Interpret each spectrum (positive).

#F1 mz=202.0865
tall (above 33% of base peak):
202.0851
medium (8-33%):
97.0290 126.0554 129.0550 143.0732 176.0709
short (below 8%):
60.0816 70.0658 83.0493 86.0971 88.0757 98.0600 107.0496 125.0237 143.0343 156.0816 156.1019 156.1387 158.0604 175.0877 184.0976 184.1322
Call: Neutral losses: CH2O2 to 156.0816. Candidate ion formulas, none certain: C12H12NO2+ 0.93. Under C12H12NO2+: fragments: 176.0709 C10H10NO2+, 158.0604 C10H8NO+, 156.0816 C11H10N+, 126.0554 C6H8NO2+, 107.0496 C7H7O+, 98.0600 C5H8NO+, 97.0290 C5H5O2+, 83.0493 C5H7O+, 70.0658 C4H8N+. Observed at 148 s.

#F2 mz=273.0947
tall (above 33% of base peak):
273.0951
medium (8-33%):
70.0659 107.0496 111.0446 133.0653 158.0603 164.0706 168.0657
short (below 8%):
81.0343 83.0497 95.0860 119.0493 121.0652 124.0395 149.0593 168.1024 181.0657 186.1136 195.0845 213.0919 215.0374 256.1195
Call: Small ions: 124.0395 C6H6NO2+, 121.0652 C8H9O+, 119.0493 C8H7O+, 111.0446 C6H7O2+, 107.0496 C7H7O+, 95.0860 C7H11+, 83.0497 C5H7O+, 81.0343 C5H5O+, 70.0659 C4H8N+. Often a marker: 70.0659 (proline immonium); isomers are possible. Observed at 145 s.

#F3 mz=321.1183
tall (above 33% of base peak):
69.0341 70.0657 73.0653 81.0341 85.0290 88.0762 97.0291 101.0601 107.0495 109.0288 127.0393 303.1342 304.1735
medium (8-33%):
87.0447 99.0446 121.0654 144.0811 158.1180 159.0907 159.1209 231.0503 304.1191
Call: Small ions: 158.1180 C8H16NO2+, 127.0393 C6H7O3+, 121.0654 C8H9O+, 109.0288 C6H5O2+, 107.0495 C7H7O+, 101.0601 C5H9O2+, 99.0446 C5H7O2+, 97.0291 C5H5O2+, 88.0762 C4H10NO+, 87.0447 C4H7O2+, 85.0290 C4H5O2+, 81.0341 C5H5O+, 73.0653 C4H9O+, 70.0657 C4H8N+, 69.0341 C4H5O+. Often a marker: 70.0657 (proline immonium); isomers are possible. Observed at 145 s.

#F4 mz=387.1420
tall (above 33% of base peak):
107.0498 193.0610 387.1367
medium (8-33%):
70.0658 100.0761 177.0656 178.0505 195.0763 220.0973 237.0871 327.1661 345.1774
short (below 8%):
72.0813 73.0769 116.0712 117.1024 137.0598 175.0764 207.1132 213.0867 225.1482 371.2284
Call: Small ions: 117.1024 C5H13N2O+, 116.0712 C5H10NO2+, 107.0498 C7H7O+, 100.0761 C5H10NO+, 72.0813 C4H10N+, 70.0658 C4H8N+. Often a marker: 70.0658 (proline immonium); isomers are possible. Observed at 148 s.

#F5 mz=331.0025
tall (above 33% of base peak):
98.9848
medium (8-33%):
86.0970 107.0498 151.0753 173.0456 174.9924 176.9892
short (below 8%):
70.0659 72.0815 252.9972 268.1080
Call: Small ions: 107.0498 C7H7O+, 86.0970 C5H12N+, 72.0815 C4H10N+. Observed at 147 s.

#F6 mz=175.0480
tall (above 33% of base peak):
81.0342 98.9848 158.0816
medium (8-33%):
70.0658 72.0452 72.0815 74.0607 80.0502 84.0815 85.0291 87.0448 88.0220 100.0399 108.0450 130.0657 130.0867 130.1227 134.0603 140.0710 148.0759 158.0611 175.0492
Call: Small ions: 108.0450 C6H6NO+, 100.0399 C4H6NO2+, 85.0291 C4H5O2+, 81.0342 C5H5O+, 80.0502 C5H6N+, 72.0452 C3H6NO+. Observed at 148 s.

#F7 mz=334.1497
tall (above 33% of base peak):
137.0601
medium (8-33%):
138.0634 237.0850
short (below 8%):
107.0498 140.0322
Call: [M+NH4]+ of C14H20O8; probably 2-Hydroxy-4-(2-hydroxyethyl)phenyl-beta-D-glucopyranoside, OCCc1ccc(OC2OC(CO)C(O)C(O)C2O)c(O)c1 or a near isomer. (p = 0.71). Observed at 146 s.
Structure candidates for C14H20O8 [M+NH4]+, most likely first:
- 2-Hydroxy-4-(2-hydroxyethyl)phenyl-beta-D-glucopyranoside, OCCc1ccc(OC2OC(CO)C(O)C(O)C2O)c(O)c1 0.08
- Hydroxytyrosol 1-O-glucoside, OCC1OC(OCCc2ccc(O)c(O)c2)C(O)C(O)C1O 0.08
- Cimidahurinine, OCCc1ccc(O)c(OC2OC(CO)C(O)C(O)C2O)c1 0.05
- something else 0.79
Assigned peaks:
- 137.0601 C8H9O2+

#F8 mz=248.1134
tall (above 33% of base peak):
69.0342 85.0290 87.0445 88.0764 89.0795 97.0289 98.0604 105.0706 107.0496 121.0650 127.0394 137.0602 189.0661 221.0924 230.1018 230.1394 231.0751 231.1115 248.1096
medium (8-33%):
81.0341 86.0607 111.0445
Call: Tentatively Linamarin, CC(C)(C#N)OC1OC(CO)C(O)C(O)C1O or a related isomer (C10H17NO6, [M+H]+). (p = 0.57). Observed at 147 s.
Structure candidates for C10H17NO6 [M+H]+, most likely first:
- Linamarin, CC(C)(C#N)OC1OC(CO)C(O)C(O)C1O 0.57
- something else 0.43
Assigned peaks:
- 137.0602 C8H9O2+
- 127.0394 C6H7O3+
- 121.0650 C8H9O+
- 111.0445 C6H7O2+
- 107.0496 C7H7O+
- 105.0706 C8H9+
- 98.0604 C5H8NO+
- 97.0289 C5H5O2+
- 88.0764 C4H10NO+
- 87.0445 C4H7O2+
- 86.0607 C4H8NO+
- 85.0290 C4H5O2+
- 81.0341 C5H5O+
- 69.0342 C4H5O+

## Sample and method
Sample origin: Cyrtopodium glutiniferum
Acquired on: Q Exactive Plus
Preparation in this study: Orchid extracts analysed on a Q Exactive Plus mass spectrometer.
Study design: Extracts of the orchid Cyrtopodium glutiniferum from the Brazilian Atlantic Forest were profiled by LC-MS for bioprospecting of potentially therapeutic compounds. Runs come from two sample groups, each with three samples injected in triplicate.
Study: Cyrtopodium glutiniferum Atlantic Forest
